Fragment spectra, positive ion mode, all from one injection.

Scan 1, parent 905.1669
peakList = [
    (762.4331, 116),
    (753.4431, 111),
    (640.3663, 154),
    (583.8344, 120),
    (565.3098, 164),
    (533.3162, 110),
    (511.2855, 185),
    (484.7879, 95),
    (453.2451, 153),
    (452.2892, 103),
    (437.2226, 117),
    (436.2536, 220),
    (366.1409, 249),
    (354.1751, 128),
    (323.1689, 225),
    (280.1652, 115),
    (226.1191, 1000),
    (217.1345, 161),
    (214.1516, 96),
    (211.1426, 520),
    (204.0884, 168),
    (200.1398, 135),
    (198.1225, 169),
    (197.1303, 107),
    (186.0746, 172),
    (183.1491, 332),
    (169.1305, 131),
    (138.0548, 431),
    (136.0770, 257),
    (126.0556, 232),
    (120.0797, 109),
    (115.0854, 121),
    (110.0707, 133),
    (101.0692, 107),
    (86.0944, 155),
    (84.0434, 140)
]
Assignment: Small ions: 126.0556 C6H8NO2+, 110.0707 C5H8N3+. RT = 299 s

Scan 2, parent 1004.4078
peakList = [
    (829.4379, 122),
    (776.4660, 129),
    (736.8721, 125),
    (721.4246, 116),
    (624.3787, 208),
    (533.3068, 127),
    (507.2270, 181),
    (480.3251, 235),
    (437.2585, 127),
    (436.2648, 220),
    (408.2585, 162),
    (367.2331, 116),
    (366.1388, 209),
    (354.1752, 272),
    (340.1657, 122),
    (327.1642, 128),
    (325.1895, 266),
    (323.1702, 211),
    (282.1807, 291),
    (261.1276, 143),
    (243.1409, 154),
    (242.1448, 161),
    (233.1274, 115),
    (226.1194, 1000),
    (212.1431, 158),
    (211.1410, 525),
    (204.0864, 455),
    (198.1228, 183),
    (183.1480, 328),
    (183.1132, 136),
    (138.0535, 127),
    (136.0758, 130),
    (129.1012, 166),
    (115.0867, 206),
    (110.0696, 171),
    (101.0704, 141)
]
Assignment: Small ions: 136.0758 C8H10NO+, 115.0867 C5H11N2O+, 101.0704 C4H9N2O+. RT = 300 s

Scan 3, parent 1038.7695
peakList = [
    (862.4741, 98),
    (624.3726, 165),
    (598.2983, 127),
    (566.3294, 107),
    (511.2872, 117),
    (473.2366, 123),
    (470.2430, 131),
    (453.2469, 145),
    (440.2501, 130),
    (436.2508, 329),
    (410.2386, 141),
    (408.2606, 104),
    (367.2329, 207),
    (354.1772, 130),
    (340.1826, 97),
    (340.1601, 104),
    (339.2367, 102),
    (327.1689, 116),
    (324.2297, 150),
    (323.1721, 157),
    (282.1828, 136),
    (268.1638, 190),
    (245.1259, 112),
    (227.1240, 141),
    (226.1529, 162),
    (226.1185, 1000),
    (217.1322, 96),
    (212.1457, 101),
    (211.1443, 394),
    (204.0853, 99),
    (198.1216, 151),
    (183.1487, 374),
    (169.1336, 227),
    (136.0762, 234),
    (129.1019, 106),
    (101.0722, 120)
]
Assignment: Small ions: 169.1336 C9H17N2O+, 136.0762 C8H10NO+. RT = 303 s

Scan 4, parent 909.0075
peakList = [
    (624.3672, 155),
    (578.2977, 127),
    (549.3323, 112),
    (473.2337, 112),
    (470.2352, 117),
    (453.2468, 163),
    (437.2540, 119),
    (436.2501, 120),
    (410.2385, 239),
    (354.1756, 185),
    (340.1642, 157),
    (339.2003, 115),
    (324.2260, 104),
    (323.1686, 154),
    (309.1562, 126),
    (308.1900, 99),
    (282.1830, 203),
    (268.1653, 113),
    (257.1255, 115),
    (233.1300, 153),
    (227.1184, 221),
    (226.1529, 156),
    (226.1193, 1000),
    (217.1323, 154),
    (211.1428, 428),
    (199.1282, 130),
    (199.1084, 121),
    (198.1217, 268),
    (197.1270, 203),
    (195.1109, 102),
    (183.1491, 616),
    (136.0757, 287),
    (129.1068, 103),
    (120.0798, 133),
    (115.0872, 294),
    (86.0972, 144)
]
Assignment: Small ions: 136.0757 C8H10NO+, 115.0872 C5H11N2O+, 86.0972 C5H12N+. RT = 305 s

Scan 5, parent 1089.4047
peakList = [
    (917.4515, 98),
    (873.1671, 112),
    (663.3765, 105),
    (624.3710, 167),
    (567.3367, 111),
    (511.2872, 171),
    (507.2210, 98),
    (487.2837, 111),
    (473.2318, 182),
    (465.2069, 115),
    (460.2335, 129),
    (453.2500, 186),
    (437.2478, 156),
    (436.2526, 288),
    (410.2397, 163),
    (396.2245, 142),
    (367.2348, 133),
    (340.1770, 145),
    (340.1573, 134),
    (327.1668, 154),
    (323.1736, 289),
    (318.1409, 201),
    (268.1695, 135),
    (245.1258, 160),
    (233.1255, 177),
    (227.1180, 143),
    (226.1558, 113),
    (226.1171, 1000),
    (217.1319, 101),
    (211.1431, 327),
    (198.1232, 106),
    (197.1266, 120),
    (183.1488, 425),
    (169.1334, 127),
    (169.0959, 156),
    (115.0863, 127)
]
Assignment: Small ions: 115.0863 C5H11N2O+. RT = 306 s

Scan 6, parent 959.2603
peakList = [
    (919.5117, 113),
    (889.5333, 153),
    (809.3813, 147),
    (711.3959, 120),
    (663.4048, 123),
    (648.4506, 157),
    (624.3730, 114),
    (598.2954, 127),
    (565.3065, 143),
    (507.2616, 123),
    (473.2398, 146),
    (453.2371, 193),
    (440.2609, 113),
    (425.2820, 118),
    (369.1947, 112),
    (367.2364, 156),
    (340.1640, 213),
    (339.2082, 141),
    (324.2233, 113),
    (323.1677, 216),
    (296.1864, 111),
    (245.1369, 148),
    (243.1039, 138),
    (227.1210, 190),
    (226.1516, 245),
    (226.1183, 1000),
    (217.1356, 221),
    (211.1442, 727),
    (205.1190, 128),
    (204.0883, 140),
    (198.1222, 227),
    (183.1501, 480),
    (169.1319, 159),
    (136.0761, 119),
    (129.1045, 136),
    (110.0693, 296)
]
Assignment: Small ions: 136.0761 C8H10NO+. RT = 312 s

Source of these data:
Source: Homo sapiens
Instrument: maXis
Clinical group: healthy
Material: breast milk
Extract: methanol-water (4:1)
Method: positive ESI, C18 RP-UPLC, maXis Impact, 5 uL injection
